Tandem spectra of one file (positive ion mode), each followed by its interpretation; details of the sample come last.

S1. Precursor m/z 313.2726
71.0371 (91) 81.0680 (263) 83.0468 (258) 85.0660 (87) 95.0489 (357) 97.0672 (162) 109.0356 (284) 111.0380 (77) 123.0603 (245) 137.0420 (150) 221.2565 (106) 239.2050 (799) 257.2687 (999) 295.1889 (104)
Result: Tentative composition C19H37O3+. A better scan would help confirm this. Much of the strong signal is not assigned to this ion. It comes off at 65.4 min.

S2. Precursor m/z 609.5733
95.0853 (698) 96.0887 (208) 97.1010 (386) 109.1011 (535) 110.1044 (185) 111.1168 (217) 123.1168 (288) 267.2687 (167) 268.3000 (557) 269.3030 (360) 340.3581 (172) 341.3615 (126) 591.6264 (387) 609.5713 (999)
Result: Small ions: 123.1168 C9H15+, 111.1168 C8H15+, 109.1011 C8H13+, 97.1010 C7H13+, 95.0853 C7H11+. It comes off at 65.4 min.

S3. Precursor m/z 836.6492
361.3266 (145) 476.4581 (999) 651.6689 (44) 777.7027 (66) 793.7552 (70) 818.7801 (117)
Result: Composition C49H91NO7P+; not identified further. Class: Glycerophospholipids. A better scan would help confirm this. It comes off at 65.6 min.

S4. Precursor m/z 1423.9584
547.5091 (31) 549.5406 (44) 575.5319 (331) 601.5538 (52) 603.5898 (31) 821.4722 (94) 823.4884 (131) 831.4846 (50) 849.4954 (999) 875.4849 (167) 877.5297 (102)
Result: Tentative composition C77H142NaO17P2+. A better scan would help confirm this. Much of the strong signal is not assigned to this ion. It comes off at 65.7 min.

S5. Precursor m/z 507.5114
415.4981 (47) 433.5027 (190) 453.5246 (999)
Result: Tentative composition C34H67O2+. A better scan would help confirm this. It comes off at 65.8 min.

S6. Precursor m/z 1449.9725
95.0853 (51)(C7H11+) 109.1011 (37) 135.1168 (35) 176.9923 (49)(C3H7NaO5P+) 195.0029 (35) 256.9587 (138)(C3H8NaO8P2+) 265.2525 (44)(C18H33O+) 274.9692 (999)(C3H10NaO9P2+) 275.9725 (47) 575.5035 (266) 576.5070 (214) 601.5193 (236) 602.5227 (235) 603.5317 (38)
Result: Tentative composition C79H144NaO17P2+. It comes off at 65.8 min.

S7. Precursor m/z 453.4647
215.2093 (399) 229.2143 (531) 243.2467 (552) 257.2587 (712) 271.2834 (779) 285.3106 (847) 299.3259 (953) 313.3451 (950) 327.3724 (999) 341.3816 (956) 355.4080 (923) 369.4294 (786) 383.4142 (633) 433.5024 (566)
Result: Tentative composition C30H61O2+. Much of the strong signal is not assigned to this ion. It comes off at 65.8 min.

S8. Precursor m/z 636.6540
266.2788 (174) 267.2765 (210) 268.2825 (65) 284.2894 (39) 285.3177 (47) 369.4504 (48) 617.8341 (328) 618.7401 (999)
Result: Tentative composition C42H84NO2+. What was isolated is the M+2 isotope of that ion. It comes off at 65.9 min.

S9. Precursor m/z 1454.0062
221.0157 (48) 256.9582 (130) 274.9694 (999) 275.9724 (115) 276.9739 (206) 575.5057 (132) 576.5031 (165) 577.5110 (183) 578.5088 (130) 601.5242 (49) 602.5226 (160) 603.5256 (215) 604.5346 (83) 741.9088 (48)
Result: Tentative composition C81H147O17P2+. Another ion of the same compound would help confirm this. It comes off at 66.0 min.

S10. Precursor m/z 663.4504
439.2034 (139)(C26H32O4P+) 495.2658 (999)(C30H40O4P+) 551.3283 (733)(C34H48O4P+) 607.3911 (205)(C38H56O4P+ (loss of C4H8))
Result: [M+H]+ of C42H63O4P; probably Tris(2,4-di-tert-butylphenyl)phosphate, CC(C)(C)c1ccc(OP(=O)(Oc2ccc(C(C)(C)C)cc2C(C)(C)C)Oc2ccc(C(C)(C)C)cc2C(C)(C)C)c(C(C)(C)C)c1 or a near isomer. Class: Organic phosphoric acids and derivatives. It comes off at 66.4 min.
Ranked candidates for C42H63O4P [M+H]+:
- Tris(2,4-di-tert-butylphenyl)phosphate, CC(C)(C)c1ccc(OP(=O)(Oc2ccc(C(C)(C)C)cc2C(C)(C)C)Oc2ccc(C(C)(C)C)cc2C(C)(C)C)c(C(C)(C)C)c1 40%
- tris(3,5-ditert-butylphenyl) phosphate, CC(C)(C)c1cc(OP(=O)(Oc2cc(C(C)(C)C)cc(C(C)(C)C)c2)Oc2cc(C(C)(C)C)cc(C(C)(C)C)c2)cc(C(C)(C)C)c1 4%
- other 56%

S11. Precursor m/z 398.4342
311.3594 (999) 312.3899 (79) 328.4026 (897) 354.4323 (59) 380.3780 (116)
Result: Composition C26H56NO+; not identified further. A better scan would help confirm this. Much of the strong signal is not assigned to this ion. It comes off at 66.4 min.

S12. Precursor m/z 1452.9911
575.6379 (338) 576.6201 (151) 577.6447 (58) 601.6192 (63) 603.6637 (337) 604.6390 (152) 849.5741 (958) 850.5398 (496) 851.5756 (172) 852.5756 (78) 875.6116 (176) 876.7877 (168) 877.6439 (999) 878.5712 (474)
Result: Tentative composition C79H146NaO17P2+. What was isolated is the M+1 isotope of that ion. It comes off at 66.5 min.

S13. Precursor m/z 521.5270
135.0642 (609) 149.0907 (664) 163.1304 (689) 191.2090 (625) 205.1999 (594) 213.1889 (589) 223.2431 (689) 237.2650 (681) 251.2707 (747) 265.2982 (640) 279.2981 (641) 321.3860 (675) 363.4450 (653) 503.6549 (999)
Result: Likely inorganic or metal-containing ion. A better scan would help confirm this. It comes off at 66.7 min.

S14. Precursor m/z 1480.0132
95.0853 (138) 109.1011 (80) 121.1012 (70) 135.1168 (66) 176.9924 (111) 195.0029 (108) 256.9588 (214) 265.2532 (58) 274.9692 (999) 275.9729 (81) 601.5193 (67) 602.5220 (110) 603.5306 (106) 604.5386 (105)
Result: Likely formula C81H148O17P2 ([M+Na]+, ion C81H148NaO17P2+). What was isolated is the M+2 isotope of that ion. It comes off at 66.7 min.

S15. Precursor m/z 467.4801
95.0853 (367)(C7H11+) 97.1009 (481)(C7H13+) 103.0752 (627)(C5H11O2+) 109.1010 (269)(C8H13+) 117.0910 (268)(C6H13O2+) 121.1011 (293)(C9H13+) 125.0961 (311)(C8H13O+) 135.1169 (421)(C10H15+) 139.1118 (385)(C9H15O+) 149.1326 (418)(C11H17+) 153.1275 (336)(C10H17O+) 163.1482 (285)(C12H19+) 229.2164 (226)(C14H29O2+) 467.4829 (999)(C31H63O2+ (precursor))
Result: Likely formula C31H62O2 ([M+H]+, ion C31H63O2+). Class: Fatty Acyls. It comes off at 66.8 min.
Ranked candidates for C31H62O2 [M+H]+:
- Methyl triacontanoate, CCCCCCCCCCCCCCCCCCCCCCCCCCCCCC(=O)OC 12%
- other 88%

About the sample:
Organism or sample type: Homo sapiens
Instrument: LTQ Orbitrap Velos
Study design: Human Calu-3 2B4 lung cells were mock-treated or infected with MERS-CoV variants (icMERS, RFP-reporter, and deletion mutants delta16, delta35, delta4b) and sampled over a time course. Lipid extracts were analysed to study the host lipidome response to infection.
Run details: time: 7 hours; treatment: mock infection; method: lipidomics, positive mode; material: Calu-3 2B4 cells
Dataset: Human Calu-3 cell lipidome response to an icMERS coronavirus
